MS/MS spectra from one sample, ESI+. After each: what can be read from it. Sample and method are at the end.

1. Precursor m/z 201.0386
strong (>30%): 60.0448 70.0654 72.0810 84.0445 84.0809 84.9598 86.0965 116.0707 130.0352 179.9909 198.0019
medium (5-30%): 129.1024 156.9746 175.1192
No annotation. RT = 0.3 min

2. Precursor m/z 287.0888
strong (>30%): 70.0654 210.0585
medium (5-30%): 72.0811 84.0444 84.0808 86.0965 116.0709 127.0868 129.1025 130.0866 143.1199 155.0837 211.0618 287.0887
By mass alone: 116.0709 C5H10NO2+, 86.0965 C5H12N+, 84.0808 C5H10N+, 84.0444 C4H6NO+, 72.0811 C4H10N+, 70.0654 C4H8N+. Commonly read as 86.0965 (leucine or isoleucine immonium), 70.0654 (proline immonium), though other structures fit. RT = 1.3 min

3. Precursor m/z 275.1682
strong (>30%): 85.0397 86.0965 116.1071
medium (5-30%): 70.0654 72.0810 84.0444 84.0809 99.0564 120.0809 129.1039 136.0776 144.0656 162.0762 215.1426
By mass alone: 86.0965 C5H12N+, 72.0810 C4H10N+, 70.0654 C4H8N+. Commonly read as 86.0965 (leucine or isoleucine immonium), 70.0654 (proline immonium), though other structures fit. RT = 1.5 min

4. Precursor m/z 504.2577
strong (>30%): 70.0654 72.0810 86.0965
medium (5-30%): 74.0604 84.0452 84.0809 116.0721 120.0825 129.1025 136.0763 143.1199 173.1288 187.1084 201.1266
By mass alone: 136.0763 C8H10NO+, 86.0965 C5H12N+, 84.0809 C5H10N+, 84.0452 C4H6NO+, 74.0604 C3H8NO+, 72.0810 C4H10N+, 70.0654 C4H8N+. Commonly read as 136.0763 (tyrosine immonium), 86.0965 (leucine or isoleucine immonium), 70.0654 (proline immonium), though other structures fit. RT = 1.8 min

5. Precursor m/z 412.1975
strong (>30%): 70.0654 72.0810 86.0965 137.0600 [C8H9O2+]
medium (5-30%): 84.0445 84.0808 110.0713 116.0707 120.0809 129.1039 136.0760 138.0634 229.1549 357.1808
Ion formula probably C20H30NO8+. This scan alone may not settle the call. RT = 2.3 min

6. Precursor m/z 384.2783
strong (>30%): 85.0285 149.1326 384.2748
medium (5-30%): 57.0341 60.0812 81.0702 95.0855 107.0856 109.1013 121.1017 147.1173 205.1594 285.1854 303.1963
By mass alone: 149.1326 C11H17+, 147.1173 C11H15+, 121.1017 C9H13+, 109.1013 C8H13+, 107.0856 C8H11+, 95.0855 C7H11+, 85.0285 C4H5O2+, 81.0702 C6H9+, 60.0812 C3H10N+, 57.0341 C3H5O+. Commonly read as 85.0285 (the acylcarnitine marker), though other structures fit. RT = 3.6 min

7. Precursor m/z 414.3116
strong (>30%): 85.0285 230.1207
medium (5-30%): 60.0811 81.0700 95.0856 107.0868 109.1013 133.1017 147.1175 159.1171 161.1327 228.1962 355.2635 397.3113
By mass alone: 161.1327 C12H17+, 159.1171 C12H15+, 147.1175 C11H15+, 133.1017 C10H13+, 109.1013 C8H13+, 95.0856 C7H11+, 85.0285 C4H5O2+, 81.0700 C6H9+, 60.0811 C3H10N+. Commonly read as 85.0285 (the acylcarnitine marker), though other structures fit. RT = 4.2 min

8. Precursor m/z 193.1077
strong (>30%): 83.0605 [C4H7N2+] 95.0604 [C5H7N2+ (C4H6N2O lost)] 97.0760 [C5H9N2+ (C4H4N2O lost)] 109.0761 [C6H9N2+ (C3H4N2O lost)] 110.0714 [C5H8N3+ (C4H5NO lost)] 111.0917 [C6H11N2+ (C3H2N2O lost)] 112.0871 [C5H10N3+ (C4H3NO lost)] 124.0871 [C6H10N3+ (C3H3NO lost)] 136.0871 [C7H10N3+ (C2H3NO lost)] 149.0841 150.1045 151.0998 153.1133 177.1135
Ion formula probably C9H13N4O+. This spectrum alone may not be enough to confirm it. RT = 6.4 min

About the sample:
Species: Mus musculus
Acquired on: Q-Exactive
Preparation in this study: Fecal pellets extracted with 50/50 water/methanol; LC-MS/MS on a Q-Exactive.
Dose: 8 weeks
Treatment: room air control
Genotype: LDLR knockout
Setting: On counter
Extract: 50/50 water/methanol
Time: collection 16
Latitude and longitude as deposited: 32.84 N, 117.26 W
Material: feces
Medium: high-fat diet
Cage: 4
Project: Mouse Fecal Metabolites
Accession: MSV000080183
